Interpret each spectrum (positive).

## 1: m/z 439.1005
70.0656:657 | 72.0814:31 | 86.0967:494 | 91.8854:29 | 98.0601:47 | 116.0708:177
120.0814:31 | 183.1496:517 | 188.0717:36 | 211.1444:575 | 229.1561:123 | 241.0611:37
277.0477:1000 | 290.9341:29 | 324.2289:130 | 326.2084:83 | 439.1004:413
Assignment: Precursor loses C6H10O5 to 277.0477. No confident formula. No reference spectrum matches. It comes off at 4.9 min.

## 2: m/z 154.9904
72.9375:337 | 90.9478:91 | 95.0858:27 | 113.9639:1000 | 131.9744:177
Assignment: Reads as inorganic or metal-containing ion. It comes off at 4.3 min.

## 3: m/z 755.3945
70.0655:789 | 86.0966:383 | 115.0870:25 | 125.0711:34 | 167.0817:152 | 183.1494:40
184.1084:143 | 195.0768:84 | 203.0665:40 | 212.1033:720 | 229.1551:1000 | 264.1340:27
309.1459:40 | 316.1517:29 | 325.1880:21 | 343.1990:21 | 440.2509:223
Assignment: Ion C33H55N8O12+, likely [M+H]+ of C33H54N8O12; structure open. It comes off at 4.8 min.
Fragment ions: 70.0655 C4H8N+; 86.0966 C5H12N+; 167.0817 C8H11N2O2+; 183.1494 C10H19N2O+; 184.1084 C8H14N3O2+; 195.0768 C9H11N2O3+; 212.1033 C9H14N3O3+; 229.1551 C11H21N2O3+

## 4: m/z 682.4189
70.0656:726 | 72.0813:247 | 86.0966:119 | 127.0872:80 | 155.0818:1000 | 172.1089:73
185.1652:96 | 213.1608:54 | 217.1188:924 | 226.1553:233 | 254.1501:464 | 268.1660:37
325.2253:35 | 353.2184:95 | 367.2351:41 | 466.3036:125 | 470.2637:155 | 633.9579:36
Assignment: No confident formula. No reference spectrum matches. It comes off at 4.7 min.

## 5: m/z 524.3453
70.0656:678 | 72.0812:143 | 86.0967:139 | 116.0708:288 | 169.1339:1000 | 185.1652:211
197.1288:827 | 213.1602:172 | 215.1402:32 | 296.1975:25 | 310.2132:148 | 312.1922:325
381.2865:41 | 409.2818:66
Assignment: [M+H]+ of C26H45N5O6; a weak lead is CC(C)CC(NC(=O)C(N)C(C)C)C(=O)N1CCCC1C(=O)NC(C(=O)N1CCCC1C(=O)O)C(C)C or something close to it. Class: Polypeptides. It comes off at 4.7 min.
Structure candidates for C26H45N5O6 [M+H]+, most likely first: CC(C)CC(NC(=O)C(N)C(C)C)C(=O)N1CCCC1C(=O)NC(C(=O)N1CCCC1C(=O)O)C(C)C (61%); CCC(C)C(NC(=O)C(N)C(C)C)C(=O)N1CCCC1C(=O)NC(C(=O)N1CCCC1C(=O)O)C(C)C (in silico) (3%); something else (36%)
Fragment ions: 70.0656 C4H8N+; 72.0812 C4H10N+; 86.0967 C5H12N+; 116.0708 C5H10NO2+; 169.1339 C9H17N2O+; 185.1652 C10H21N2O+; 197.1288 C10H17N2O2+; 213.1602 C11H21N2O2+; 310.2132 C16H28N3O3+; 312.1922 C15H26N3O4+; 381.2865 C20H37N4O3+; 409.2818 C21H37N4O4+

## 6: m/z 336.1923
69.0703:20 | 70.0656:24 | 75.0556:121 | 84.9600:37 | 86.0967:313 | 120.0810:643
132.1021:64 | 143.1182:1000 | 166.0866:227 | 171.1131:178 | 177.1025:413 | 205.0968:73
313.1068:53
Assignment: [M+H]+ of C17H25N3O4; a weak lead is Gly-Leu-Phe, CC(C)CC(NC(=O)CN)C(=O)NC(Cc1ccccc1)C(=O)O or something close to it. It comes off at 4.5 min.
Structure candidates for C17H25N3O4 [M+H]+, most likely first: Gly-Leu-Phe, CC(C)CC(NC(=O)CN)C(=O)NC(Cc1ccccc1)C(=O)O (29%); Gly-Phe-Leu, CC(C)CC(NC(=O)C(Cc1ccccc1)NC(=O)CN)C(=O)O (5%); Gly-Phe-Ile, CCC(C)C(NC(=O)C(Cc1ccccc1)NC(=O)CN)C(=O)O (5%); Gly-Ile-Phe, CCC(C)C(NC(=O)CN)C(=O)NC(Cc1ccccc1)C(=O)O (5%); something else (56%)
Fragment ions: 75.0556 C2H7N2O+; 86.0967 C5H12N+; 120.0810 C8H10N+; 132.1021 C6H14NO2+; 143.1182 C7H15N2O+; 166.0866 C9H12NO2+; 171.1131 C8H15N2O2+; 177.1025 C10H13N2O+; 205.0968 C11H13N2O2+

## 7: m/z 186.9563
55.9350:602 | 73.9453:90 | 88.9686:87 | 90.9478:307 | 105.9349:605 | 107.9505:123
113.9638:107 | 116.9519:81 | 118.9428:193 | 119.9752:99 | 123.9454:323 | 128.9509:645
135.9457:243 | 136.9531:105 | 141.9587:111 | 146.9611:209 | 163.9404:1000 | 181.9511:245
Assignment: Reads as inorganic or metal-containing ion. It comes off at 4.3 min.

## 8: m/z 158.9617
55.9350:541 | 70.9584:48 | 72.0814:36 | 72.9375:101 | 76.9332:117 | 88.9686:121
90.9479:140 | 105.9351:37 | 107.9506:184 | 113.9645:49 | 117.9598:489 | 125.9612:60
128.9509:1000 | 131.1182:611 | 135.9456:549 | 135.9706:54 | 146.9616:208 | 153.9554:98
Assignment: Reads as inorganic or metal-containing ion. It comes off at 4.6 min.

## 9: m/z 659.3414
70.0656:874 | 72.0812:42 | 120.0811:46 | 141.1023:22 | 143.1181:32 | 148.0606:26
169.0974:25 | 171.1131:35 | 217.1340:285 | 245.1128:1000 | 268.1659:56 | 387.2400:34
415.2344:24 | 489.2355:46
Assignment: [M+H]+ of C32H46N6O9; a weak lead is CC(NC(=O)C(N)C(C)C)C(=O)N1CCCC1C(=O)NC(Cc1ccccc1)C(=O)N1CCCC1C(=O)NC(CCC(=O)O)C(=O)O or something close to it. It comes off at 4.5 min.
Structure candidates for C32H46N6O9 [M+H]+, most likely first: CC(NC(=O)C(N)C(C)C)C(=O)N1CCCC1C(=O)NC(Cc1ccccc1)C(=O)N1CCCC1C(=O)NC(CCC(=O)O)C(=O)O (65%); something else (35%)
Fragment ions: 70.0656 C4H8N+; 72.0812 C4H10N+; 120.0811 C8H10N+; 217.1340 C13H17N2O+; 245.1128 C10H17N2O5+; 268.1659 C13H22N3O3+; 489.2355 C24H33N4O7+

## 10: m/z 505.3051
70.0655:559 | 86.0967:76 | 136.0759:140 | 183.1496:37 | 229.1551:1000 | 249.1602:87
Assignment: [M+H]+ of C26H40N4O6; a weak lead is CCC(C)C(NC(=O)C1CCCN1C(=O)C(NC(=O)C(N)Cc1ccc(O)cc1)C(C)CC)C(=O)O or something close to it. It comes off at 4.8 min.
Fragment ions: 70.0655 C4H8N+; 86.0967 C5H12N+; 136.0759 C8H10NO+; 229.1551 C11H21N2O3+; 249.1602 C14H21N2O2+

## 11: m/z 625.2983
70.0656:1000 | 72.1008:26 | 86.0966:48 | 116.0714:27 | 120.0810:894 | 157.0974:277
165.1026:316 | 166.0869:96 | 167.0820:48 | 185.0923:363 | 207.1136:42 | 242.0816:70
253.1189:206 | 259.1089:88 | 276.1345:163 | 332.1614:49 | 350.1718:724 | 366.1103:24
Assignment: [M+H]+ of C31H40N6O8; a weak lead is NC(=O)CCC(NC(=O)C(N)Cc1ccccc1)C(=O)N1CCCC1C(=O)NC(CO)C(=O)NC(Cc1ccccc1)C(=O)O or something close to it. It comes off at 4.8 min.
Structure candidates for C31H40N6O8 [M+H]+, most likely first: NC(=O)CCC(NC(=O)C(N)Cc1ccccc1)C(=O)N1CCCC1C(=O)NC(CO)C(=O)NC(Cc1ccccc1)C(=O)O (62%); something else (38%)
Fragment ions: 70.0656 C4H8N+; 86.0966 C5H12N+; 120.0810 C8H10N+; 157.0974 C7H13N2O2+; 165.1026 C9H13N2O+; 166.0869 C9H12NO2+; 167.0820 C8H11N2O2+; 185.0923 C8H13N2O3+; 207.1136 C11H15N2O2+; 242.0816 C14H12NO3+; 253.1189 C12H17N2O4+; 259.1089 C14H15N2O3+; 276.1345 C14H18N3O3+; 332.1614 C17H22N3O4+; 350.1718 C17H24N3O5+

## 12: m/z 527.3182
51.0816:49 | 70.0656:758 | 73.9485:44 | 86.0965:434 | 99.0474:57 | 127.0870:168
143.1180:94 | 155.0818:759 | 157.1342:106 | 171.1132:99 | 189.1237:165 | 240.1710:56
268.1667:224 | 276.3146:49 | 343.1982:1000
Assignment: Ion C24H43N6O7+, likely [M+H]+ of C24H42N6O7; structure open. Class: Polypeptides. It comes off at 4.4 min.
Fragment ions: 70.0656 C4H8N+; 86.0965 C5H12N+; 127.0870 C6H11N2O+; 143.1180 C7H15N2O+; 155.0818 C7H11N2O2+; 157.1342 C8H17N2O+; 171.1132 C8H15N2O2+; 189.1237 C8H17N2O3+; 240.1710 C12H22N3O2+; 268.1667 C13H22N3O3+; 343.1982 C15H27N4O5+

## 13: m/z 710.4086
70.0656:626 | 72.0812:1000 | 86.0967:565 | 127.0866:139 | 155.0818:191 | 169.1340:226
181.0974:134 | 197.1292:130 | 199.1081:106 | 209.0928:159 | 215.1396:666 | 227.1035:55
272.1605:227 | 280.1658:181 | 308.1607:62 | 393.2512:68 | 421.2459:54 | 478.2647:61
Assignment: [M+H]+ of C33H55N7O10; probably CC(C)CC(NC(=O)C(NC(=O)C1CCCN1C(=O)C(N)CCC(=O)O)C(C)C)C(=O)NCC(=O)N1CCCC1C(=O)NC(C(=O)O)C(C)C or a near isomer. It comes off at 4.9 min.
Structure candidates for C33H55N7O10 [M+H]+, most likely first: CC(C)CC(NC(=O)C(NC(=O)C1CCCN1C(=O)C(N)CCC(=O)O)C(C)C)C(=O)NCC(=O)N1CCCC1C(=O)NC(C(=O)O)C(C)C (74%); something else (26%)
Fragment ions: 70.0656 C4H8N+; 72.0812 C4H10N+; 86.0967 C5H12N+; 127.0866 C6H11N2O+; 155.0818 C7H11N2O2+; 169.1340 C9H17N2O+; 181.0974 C9H13N2O2+; 197.1292 C10H17N2O2+; 199.1081 C9H15N2O3+; 209.0928 C10H13N2O3+; 215.1396 C10H19N2O3+; 272.1605 C12H22N3O4+; 280.1658 C14H22N3O3+; 308.1607 C15H22N3O4+; 393.2512 C20H33N4O4+; 421.2459 C21H33N4O5+; 478.2647 C22H40NO10+

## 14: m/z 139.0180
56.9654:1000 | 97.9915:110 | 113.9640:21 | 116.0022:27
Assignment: Reads as calcium adduct ion (CaC4H7N2O+). A better scan would help confirm this. It comes off at 4.8 min.

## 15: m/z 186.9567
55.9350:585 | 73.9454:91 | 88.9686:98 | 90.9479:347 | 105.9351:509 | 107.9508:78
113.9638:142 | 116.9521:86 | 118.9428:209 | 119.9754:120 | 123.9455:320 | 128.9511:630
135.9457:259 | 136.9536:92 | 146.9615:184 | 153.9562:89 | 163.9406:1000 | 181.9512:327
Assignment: Reads as inorganic or metal-containing ion. It comes off at 4.7 min.

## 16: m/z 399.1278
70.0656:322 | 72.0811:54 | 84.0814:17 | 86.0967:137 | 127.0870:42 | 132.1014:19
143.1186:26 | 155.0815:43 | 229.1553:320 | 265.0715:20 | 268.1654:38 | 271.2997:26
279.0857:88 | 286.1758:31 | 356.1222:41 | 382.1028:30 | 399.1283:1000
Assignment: [M+Na]+ of C17H20N4O6, probably Riboflavin, Cc1cc2nc3c(=O)[nH]c(=O)nc-3n(CC(O)C(O)C(O)CO)c2cc1C. Class: Pteridines and derivatives. It comes off at 4.4 min.
Structure candidates for C17H20N4O6 [M+Na]+, most likely first: Riboflavin, Cc1cc2nc3c(=O)[nH]c(=O)nc-3n(CC(O)C(O)C(O)CO)c2cc1C (89%); something else (11%)
Fragment ions: 70.0656 C4H8N+; 72.0811 C4H10N+; 84.0814 C5H10N+; 86.0967 C5H12N+; 127.0870 C6H11N2O+; 132.1014 C6H14NO2+; 143.1186 C7H15N2O+; 155.0815 C7H11N2O2+; 265.0715 C13H13O6+; 279.0857 C13H12N4NaO2+; 356.1222 C16H19N3NaO5+; 382.1028 C17H17N3NaO6+; 399.1283 precursor

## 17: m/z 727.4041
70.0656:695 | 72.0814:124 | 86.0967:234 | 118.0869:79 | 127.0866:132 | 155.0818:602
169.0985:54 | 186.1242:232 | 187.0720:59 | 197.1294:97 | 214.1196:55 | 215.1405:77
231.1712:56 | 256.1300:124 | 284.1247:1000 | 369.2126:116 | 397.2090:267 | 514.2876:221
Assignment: No confident formula. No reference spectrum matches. It comes off at 4.5 min.

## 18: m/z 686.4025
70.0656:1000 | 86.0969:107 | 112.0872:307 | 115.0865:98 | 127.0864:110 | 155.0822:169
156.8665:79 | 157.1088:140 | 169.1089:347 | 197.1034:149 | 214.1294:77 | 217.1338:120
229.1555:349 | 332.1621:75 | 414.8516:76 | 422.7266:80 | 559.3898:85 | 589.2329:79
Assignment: [M+H]+ of C33H51N9O7; a weak lead is CCC(C)C(NC(=O)C1CCCN1C(=O)C(Cc1ccccc1)NC(=O)C1CCCN1C(=O)CNC(=O)C(N)CCCNC(=N)N)C(=O)O or something close to it. It comes off at 4.6 min.
Structure candidates for C33H51N9O7 [M+H]+, most likely first: CCC(C)C(NC(=O)C1CCCN1C(=O)C(Cc1ccccc1)NC(=O)C1CCCN1C(=O)CNC(=O)C(N)CCCNC(=N)N)C(=O)O (57%); something else (43%)
Fragment ions: 70.0656 C4H8N+; 86.0969 C5H12N+; 112.0872 C5H10N3+; 115.0865 C5H11N2O+; 127.0864 C6H11N2O+; 155.0822 C7H11N2O2+; 157.1088 C6H13N4O+; 169.1089 C7H13N4O+; 197.1034 C8H13N4O2+; 214.1294 C8H16N5O2+; 217.1338 C13H17N2O+; 229.1555 C11H21N2O3+; 559.3898 C32H47N8O+

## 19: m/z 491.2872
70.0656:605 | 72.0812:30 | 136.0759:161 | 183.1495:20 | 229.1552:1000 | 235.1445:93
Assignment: Best ion formula, uncertain: C25H39N4O6+. It comes off at 4.4 min.
Fragment ions: 70.0656 C4H8N+; 136.0759 C8H10NO+; 229.1552 C11H21N2O3+; 235.1445 C13H19N2O2+

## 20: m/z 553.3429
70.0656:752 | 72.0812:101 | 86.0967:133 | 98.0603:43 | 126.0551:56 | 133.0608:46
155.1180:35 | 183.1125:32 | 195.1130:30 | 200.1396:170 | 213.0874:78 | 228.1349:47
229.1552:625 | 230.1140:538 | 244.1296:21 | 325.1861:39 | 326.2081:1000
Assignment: Ranked ion formulas (unconfirmed): C28H49N4O5S+ (95% of fragment height). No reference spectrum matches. It comes off at 4.7 min.

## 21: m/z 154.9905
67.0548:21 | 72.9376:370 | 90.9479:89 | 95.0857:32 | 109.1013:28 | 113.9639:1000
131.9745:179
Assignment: Reads as inorganic or metal-containing ion. It comes off at 4.7 min.

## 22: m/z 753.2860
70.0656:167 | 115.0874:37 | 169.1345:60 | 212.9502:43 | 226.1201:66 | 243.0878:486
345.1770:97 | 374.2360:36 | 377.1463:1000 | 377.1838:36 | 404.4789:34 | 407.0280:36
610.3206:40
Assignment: [2M+H]+ of C17H20N4O6; a weak lead is Riboflavin, Cc1cc2nc3c(=O)[nH]c(=O)nc-3n(CC(O)C(O)C(O)CO)c2cc1C or something close to it. This ion alone may not settle the call. It comes off at 4.4 min.
Fragment ions: 70.0656 C4H8N+; 169.1345 C9H17N2O+

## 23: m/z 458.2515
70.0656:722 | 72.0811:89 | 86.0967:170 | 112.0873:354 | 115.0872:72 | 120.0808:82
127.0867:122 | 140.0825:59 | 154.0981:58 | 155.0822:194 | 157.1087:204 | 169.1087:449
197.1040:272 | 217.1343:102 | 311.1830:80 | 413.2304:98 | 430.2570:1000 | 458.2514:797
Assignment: Best ion formula, uncertain: C22H32N7O4+. It comes off at 4.6 min.
Structure candidates for C22H31N7O4 [M+H]+, most likely first: N=C(N)NCCCC1NC(=O)CNC(=O)C2CCCN2C(=O)C(Cc2ccccc2)NC1=O (in silico) (8%); N=C(N)NCCCC1NC(=O)C(Cc2ccccc2)NC(=O)C2CCCN2C(=O)CNC1=O (in silico) (4%); something else (88%)
Fragment ions: 70.0656 C4H8N+; 72.0811 C4H10N+; 86.0967 C5H12N+; 112.0873 C5H10N3+; 115.0872 C5H11N2O+; 120.0808 C8H10N+; 127.0867 C6H11N2O+; 140.0825 C6H10N3O+; 154.0981 C7H12N3O+; 155.0822 C7H11N2O2+; 157.1087 C6H13N4O+; 169.1087 C7H13N4O+; 197.1040 C8H13N4O2+; 217.1343 C13H17N2O+; 311.1830 C13H23N6O3+; 413.2304 C21H29N6O3+; 430.2570 C21H32N7O3+; 458.2514 precursor

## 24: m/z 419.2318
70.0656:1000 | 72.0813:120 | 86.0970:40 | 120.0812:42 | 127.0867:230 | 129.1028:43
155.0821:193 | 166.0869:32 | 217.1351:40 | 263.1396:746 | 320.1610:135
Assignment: Best ion formula, uncertain: C18H35N4O5S+. A better scan would help confirm this. It comes off at 4.4 min.
Fragment ions: 70.0656 C4H8N+; 72.0813 C4H10N+; 120.0812 C8H10N+; 127.0867 C6H11N2O+; 129.1028 C6H13N2O+; 155.0821 C7H11N2O2+

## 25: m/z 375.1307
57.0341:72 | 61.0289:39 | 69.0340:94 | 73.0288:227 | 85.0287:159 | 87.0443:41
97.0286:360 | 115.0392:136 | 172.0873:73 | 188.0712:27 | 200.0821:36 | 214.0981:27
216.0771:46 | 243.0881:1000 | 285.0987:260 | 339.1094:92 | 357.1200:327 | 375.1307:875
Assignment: Ion C17H19N4O6+, likely [M+H]+ of C17H18N4O6; structure open. It comes off at 4.6 min.
Structure candidates for C17H18N4O6 [M+H]+, most likely first: Vitamin B2 aldehyde, Cc1cc2nc3c(=O)[nH]c(=O)nc-3n(CC(O)C(O)C(O)C=O)c2cc1C (30%); Cc1cc2nc3c(=O)[nH]c(=O)nc-3n(CC3OC(O)C(O)C3O)c2cc1C (14%); something else (56%)
Fragment ions: 57.0341 C3H5O+; 69.0340 C4H5O+; 73.0288 C3H5O2+; 85.0287 C4H5O2+; 87.0443 C4H7O2+; 97.0286 C5H5O2+; 115.0392 C5H7O3+; 172.0873 C10H10N3+; 216.0771 C11H10N3O2+; 243.0881 C12H11N4O2+; 285.0987 C14H13N4O3+; 339.1094 C17H15N4O4+; 357.1200 C17H17N4O5+; 375.1307 precursor

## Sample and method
Instrument: Q Exactive
Extract: methanol-water (1:1)
Time: 48 h
Medium: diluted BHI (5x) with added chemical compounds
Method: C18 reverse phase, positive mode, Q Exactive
Setting: anaerobic culture
Run type: medium control
Data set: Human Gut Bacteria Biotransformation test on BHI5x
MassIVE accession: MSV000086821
